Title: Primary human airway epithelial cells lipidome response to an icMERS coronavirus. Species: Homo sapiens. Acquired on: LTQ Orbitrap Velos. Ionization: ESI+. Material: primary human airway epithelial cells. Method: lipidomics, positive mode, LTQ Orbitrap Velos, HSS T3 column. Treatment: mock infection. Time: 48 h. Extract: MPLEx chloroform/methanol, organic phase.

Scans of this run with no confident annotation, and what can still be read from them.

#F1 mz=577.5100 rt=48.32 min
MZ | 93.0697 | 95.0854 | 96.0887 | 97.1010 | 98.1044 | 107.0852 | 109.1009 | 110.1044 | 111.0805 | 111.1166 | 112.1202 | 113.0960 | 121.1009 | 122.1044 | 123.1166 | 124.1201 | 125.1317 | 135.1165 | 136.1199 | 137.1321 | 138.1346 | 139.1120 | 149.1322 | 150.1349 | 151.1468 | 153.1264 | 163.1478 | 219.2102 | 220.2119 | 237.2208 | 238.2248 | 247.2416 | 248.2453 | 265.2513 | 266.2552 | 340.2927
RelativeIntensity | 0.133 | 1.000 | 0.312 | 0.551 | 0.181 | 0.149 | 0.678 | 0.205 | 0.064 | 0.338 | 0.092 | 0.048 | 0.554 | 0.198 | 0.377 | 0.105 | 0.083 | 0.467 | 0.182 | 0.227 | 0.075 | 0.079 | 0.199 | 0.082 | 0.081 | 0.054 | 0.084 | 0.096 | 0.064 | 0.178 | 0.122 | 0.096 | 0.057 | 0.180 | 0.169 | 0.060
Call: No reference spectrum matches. Formula: undetermined. Small ions: 163.1478 C12H19+, 149.1322 C11H17+, 139.1120 C9H15O+, 137.1321 C10H17+, 135.1165 C10H15+, 125.1317 C9H17+, 123.1166 C9H15+, 121.1009 C9H13+, 111.1166 C8H15+, 111.0805 C7H11O+, 109.1009 C8H13+, 107.0852 C8H11+, 97.1010 C7H13+, 95.0854 C7H11+, 93.0697 C7H9+.

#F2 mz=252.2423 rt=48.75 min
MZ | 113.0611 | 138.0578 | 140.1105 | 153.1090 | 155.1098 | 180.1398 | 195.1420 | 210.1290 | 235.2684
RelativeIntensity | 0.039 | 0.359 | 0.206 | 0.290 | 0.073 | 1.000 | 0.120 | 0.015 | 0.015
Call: Composition C15H30N3+; not identified further. This scan alone may not settle the call. Much of the strong signal is not assigned to this ion.

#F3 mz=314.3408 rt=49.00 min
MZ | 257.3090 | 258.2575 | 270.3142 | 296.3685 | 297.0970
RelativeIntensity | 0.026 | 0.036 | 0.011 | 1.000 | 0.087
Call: Best ion formula, uncertain: C20H44NO+. Much of the strong signal is not assigned to this ion.

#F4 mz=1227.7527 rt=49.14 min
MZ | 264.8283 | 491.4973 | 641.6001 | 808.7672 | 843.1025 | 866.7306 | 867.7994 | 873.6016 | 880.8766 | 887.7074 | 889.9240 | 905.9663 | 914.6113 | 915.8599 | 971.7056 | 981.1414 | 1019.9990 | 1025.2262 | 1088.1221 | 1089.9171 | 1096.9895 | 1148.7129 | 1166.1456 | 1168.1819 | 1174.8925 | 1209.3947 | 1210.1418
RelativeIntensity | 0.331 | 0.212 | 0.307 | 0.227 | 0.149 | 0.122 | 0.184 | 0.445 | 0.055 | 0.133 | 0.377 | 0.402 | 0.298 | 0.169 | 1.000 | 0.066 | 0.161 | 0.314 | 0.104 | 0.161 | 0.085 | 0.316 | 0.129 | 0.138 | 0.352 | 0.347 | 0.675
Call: Best ion formula, uncertain: C60H111N2O23+. Another ion of the same compound would help confirm this. Much of the strong signal is not assigned to this ion.

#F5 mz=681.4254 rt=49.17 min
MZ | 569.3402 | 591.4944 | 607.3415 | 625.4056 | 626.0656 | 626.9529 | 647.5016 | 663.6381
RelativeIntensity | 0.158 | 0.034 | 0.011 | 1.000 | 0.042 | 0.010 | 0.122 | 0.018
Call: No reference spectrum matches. Candidate ion formulas, none certain: C48H57O3+, score 0.09.

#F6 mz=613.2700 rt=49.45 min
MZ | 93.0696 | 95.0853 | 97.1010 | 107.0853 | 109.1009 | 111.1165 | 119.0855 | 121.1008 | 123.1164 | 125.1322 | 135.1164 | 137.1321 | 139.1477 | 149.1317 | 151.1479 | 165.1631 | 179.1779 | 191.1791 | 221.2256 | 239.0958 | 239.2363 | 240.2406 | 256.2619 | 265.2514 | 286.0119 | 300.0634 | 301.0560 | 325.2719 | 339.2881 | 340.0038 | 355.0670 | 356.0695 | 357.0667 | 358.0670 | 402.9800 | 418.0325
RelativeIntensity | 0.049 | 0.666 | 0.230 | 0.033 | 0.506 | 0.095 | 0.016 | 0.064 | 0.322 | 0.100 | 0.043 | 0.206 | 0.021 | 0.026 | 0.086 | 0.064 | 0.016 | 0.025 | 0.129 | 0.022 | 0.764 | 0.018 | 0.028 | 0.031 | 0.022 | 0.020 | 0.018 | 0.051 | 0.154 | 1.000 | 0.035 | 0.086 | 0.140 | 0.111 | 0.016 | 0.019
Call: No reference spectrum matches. Formula: undetermined. Small ions: 165.1631 C12H21+, 151.1479 C11H19+, 137.1321 C10H17+, 125.1322 C9H17+, 123.1164 C9H15+, 121.1008 C9H13+, 111.1165 C8H15+, 109.1009 C8H13+, 97.1010 C7H13+, 95.0853 C7H11+.

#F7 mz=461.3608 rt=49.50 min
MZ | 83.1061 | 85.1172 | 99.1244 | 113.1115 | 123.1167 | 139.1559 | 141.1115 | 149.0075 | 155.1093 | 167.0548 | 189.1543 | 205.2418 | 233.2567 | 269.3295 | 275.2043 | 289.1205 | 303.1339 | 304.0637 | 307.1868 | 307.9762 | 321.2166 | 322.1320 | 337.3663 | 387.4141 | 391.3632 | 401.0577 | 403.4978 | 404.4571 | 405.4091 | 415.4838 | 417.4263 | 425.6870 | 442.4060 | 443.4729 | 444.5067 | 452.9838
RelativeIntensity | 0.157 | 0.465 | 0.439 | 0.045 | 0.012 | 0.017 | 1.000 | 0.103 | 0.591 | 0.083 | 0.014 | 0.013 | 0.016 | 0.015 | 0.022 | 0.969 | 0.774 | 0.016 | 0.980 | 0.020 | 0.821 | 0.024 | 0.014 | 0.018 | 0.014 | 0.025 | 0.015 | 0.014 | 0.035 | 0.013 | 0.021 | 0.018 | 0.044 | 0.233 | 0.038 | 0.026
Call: Composition C29H49O4+; not identified further. This scan alone may not settle the call. Much of the strong signal is not assigned to this ion.

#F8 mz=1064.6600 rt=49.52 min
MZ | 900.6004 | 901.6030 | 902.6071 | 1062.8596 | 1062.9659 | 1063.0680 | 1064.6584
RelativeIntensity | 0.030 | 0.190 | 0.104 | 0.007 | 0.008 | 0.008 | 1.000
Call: Best ion formula, uncertain: C52H97NNaO19+. What was isolated is the M+2 isotope of that ion. Estimated probability 0.64.

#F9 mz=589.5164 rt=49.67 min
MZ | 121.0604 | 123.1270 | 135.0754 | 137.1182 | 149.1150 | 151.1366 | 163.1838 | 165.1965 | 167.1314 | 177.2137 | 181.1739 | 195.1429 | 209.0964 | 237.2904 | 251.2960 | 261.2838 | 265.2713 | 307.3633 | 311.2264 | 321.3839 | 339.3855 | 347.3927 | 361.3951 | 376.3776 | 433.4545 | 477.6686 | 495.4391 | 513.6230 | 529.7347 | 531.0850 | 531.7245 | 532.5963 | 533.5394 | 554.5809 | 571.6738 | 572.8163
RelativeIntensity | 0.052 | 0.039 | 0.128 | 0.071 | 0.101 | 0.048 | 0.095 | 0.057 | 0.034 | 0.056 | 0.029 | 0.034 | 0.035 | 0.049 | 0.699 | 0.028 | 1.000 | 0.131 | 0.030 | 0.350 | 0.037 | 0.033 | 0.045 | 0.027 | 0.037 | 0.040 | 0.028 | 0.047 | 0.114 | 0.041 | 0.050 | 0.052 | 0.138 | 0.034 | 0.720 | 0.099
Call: Composition C38H69O4+; not identified further. This scan alone may not settle the call. Much of the strong signal is not assigned to this ion.

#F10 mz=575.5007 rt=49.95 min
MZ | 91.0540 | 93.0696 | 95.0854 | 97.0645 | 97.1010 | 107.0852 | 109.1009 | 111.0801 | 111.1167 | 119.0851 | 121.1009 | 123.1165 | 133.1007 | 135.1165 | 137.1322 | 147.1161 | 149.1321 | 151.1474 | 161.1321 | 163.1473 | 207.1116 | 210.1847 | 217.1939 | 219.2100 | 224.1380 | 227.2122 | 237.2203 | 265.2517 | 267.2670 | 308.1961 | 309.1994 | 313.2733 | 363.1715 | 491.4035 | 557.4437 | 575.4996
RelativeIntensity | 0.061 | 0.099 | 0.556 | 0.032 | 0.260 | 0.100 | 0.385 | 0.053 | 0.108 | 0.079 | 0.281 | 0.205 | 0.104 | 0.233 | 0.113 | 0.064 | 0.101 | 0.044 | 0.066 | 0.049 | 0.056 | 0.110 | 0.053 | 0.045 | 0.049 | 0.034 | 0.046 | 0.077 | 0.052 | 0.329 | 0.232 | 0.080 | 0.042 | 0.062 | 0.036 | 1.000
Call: Best ion formula, uncertain: C37H67O4+. Estimated probability 0.65.
Peaks:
575.4996 = C37H67O4+ (precursor)
313.2733 = C19H37O3+
308.1961 = C18H28O4+•
267.2670 = C18H35O+
265.2517 = C18H33O+
237.2203 = C16H29O+
219.2100 = C16H27+
217.1939 = C16H25+
163.1473 = C12H19+
161.1321 = C12H17+
151.1474 = C11H19+
149.1321 = C11H17+
147.1161 = C11H15+
137.1322 = C10H17+
135.1165 = C10H15+
133.1007 = C10H13+
123.1165 = C9H15+
121.1009 = C9H13+
119.0851 = C9H11+
111.1167 = C8H15+
111.0801 = C7H11O+
109.1009 = C8H13+
107.0852 = C8H11+
97.1010 = C7H13+
97.0645 = C6H9O+
95.0854 = C7H11+
93.0696 = C7H9+
91.0540 = C7H7+

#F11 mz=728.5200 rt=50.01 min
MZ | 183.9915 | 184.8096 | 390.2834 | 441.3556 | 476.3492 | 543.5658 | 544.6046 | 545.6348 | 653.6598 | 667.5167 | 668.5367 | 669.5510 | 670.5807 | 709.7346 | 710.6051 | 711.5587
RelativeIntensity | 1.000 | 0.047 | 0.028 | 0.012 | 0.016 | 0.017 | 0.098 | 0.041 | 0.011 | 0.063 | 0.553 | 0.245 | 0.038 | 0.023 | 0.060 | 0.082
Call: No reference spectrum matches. Candidate ion formulas, none certain: C40H75NO8P+, score 0.56. The first would be C40H74NO8P as [M+H]+.

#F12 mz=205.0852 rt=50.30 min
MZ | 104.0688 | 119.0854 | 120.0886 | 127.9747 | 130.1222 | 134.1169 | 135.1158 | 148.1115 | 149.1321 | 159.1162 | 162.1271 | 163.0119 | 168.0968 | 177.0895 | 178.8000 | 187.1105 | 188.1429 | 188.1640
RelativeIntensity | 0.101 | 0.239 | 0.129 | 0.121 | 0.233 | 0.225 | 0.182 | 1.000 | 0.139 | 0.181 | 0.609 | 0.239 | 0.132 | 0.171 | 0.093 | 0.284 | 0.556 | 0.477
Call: Best ion formula, uncertain: C12H13O3+. This spectrum alone may not be enough to confirm it.

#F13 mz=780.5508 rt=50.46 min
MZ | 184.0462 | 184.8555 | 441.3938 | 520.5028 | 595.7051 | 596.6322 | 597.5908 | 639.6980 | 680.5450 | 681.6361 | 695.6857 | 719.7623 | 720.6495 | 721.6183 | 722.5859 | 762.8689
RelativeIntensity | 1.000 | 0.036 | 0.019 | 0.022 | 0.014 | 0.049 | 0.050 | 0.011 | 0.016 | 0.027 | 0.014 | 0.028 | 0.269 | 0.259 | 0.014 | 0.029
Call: Best ion formula, uncertain: C44H79NO8P+.

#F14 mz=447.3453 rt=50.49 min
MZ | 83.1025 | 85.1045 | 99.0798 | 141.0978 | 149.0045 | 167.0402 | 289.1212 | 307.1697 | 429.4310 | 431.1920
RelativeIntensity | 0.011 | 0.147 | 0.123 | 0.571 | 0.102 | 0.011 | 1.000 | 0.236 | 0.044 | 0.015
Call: C28H47O4+; most likely C28H46O4 as [M+H]+. No structure assigned. Much of the strong signal is not assigned to this ion.

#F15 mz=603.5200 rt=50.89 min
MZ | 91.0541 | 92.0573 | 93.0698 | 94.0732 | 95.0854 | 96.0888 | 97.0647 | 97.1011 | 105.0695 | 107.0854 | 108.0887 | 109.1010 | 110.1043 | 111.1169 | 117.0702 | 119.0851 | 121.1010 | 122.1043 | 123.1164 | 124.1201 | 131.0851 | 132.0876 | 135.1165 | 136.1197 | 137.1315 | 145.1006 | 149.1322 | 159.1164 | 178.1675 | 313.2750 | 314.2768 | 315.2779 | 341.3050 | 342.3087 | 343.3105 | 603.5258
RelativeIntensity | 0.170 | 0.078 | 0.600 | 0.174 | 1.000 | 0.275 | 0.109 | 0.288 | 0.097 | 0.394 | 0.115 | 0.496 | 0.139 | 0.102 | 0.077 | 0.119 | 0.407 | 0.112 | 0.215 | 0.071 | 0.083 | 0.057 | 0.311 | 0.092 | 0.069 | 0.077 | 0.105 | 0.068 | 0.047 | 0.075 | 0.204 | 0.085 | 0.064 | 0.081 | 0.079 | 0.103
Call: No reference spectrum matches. Formula: undetermined. Small ions: 159.1164 C12H15+, 149.1322 C11H17+, 145.1006 C11H13+, 137.1315 C10H17+, 135.1165 C10H15+, 131.0851 C10H11+, 123.1164 C9H15+, 121.1010 C9H13+, 119.0851 C9H11+, 117.0702 C9H9+, 111.1169 C8H15+, 109.1010 C8H13+, 107.0854 C8H11+, 105.0695 C8H9+, 97.1011 C7H13+, 97.0647 C6H9O+, 95.0854 C7H11+, 93.0698 C7H9+, 91.0541 C7H7+.

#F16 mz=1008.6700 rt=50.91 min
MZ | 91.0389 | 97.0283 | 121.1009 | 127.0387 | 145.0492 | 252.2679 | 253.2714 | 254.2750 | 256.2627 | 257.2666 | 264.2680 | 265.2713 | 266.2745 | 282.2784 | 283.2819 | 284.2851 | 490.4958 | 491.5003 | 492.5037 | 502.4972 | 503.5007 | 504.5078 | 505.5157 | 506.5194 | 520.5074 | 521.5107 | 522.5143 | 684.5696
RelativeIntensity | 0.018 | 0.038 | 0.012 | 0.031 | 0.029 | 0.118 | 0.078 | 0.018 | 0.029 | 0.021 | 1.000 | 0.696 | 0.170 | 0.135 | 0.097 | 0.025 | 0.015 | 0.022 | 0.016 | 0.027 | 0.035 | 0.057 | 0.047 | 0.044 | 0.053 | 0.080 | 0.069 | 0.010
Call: [M+H-H2O]+ of C52H97NO18; a weak lead is iGb3Cer d18:1/16:0, CCCCCCCCCCCCCC=CC(O)C(COC1OC(CO)C(OC2OC(CO)C(O)C(OC3OC(CO)C(O)C(O)C3O)C2O)C(O)C1O)NC(=O)CCCCCCCCCCCCCCC or something close to it. What was isolated is the M+2 isotope of that ion. Estimated probability 0.51.
